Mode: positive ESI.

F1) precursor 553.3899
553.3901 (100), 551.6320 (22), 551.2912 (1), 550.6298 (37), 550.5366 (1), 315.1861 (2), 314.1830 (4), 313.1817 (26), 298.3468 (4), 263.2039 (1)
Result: Tentative composition C30H58NaO5S+. This scan alone may not settle the call. Observed at 781 s.

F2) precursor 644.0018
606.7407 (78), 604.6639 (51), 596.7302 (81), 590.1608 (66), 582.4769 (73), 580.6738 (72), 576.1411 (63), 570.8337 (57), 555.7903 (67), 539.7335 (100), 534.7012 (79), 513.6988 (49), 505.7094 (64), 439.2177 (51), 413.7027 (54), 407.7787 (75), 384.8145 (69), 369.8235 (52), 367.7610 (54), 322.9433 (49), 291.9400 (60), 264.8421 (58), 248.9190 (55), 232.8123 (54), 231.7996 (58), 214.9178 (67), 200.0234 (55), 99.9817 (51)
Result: Likely inorganic or metal-containing ion. Observed at 899 s.

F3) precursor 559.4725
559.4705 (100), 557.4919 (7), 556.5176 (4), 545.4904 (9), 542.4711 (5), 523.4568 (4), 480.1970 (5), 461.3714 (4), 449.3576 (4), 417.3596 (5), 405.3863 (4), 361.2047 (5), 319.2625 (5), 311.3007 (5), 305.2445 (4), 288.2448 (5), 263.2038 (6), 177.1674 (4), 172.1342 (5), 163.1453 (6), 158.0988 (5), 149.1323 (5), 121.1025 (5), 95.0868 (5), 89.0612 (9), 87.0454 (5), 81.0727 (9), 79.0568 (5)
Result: Tentative composition C36H63O4+. Observed at 767 s.

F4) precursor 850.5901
850.5898 (56, precursor), 848.5739 (34), 847.6260 (5), 837.0670 (5), 834.6114 (12), 808.0091 (21), 805.5483 (5), 797.5052 (9), 794.5526 (5), 793.5118 (5), 791.5326 (15), 790.5758 (7), 673.5204 (13, C45H69O4+ loss of CH17NNaO5P), 669.5323 (5), 668.5286 (14), 667.5283 (43), 665.5062 (8, C43H70O3P+ loss of C3H16NNaO6), 665.4718 (7, C33H71NaO9P+ loss of C13H15N), 607.5414 (5), 520.5071 (5, C32H67NNaO2+), 305.9812 (5), 287.2329 (6), 184.0737 (100), 149.0964 (5, C10H13O+), 146.9810 (39, C2H5NaO4P+), 128.0616 (5), 87.0962 (5), 86.0967 (39, C5H12N+)
Result: Tentative composition C46H86NNaO9P+. Likely class: Glycerophospholipids. Observed at 875 s.

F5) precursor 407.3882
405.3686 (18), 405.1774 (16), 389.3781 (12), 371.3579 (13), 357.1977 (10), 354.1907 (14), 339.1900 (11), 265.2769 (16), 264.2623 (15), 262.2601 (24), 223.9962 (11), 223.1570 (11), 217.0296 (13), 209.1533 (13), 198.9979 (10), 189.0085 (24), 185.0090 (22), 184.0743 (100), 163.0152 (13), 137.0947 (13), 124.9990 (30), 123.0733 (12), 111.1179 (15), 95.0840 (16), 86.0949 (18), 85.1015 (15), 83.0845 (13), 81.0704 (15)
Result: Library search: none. Formula: undetermined. Precursor loses H2O to 389.3781. Fragments with one fitting formula: 85.1015 C6H13+, 81.0704 C6H9+. Observed at 682 s.

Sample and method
Organism or sample type: Homo sapiens
Mass spectrometer: maXis 4G
Preparation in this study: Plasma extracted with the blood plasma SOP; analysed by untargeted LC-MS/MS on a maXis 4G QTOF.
Run details: material: blood plasma; clinical group: healthy
Title: Nobel twin study blood plasma
MassIVE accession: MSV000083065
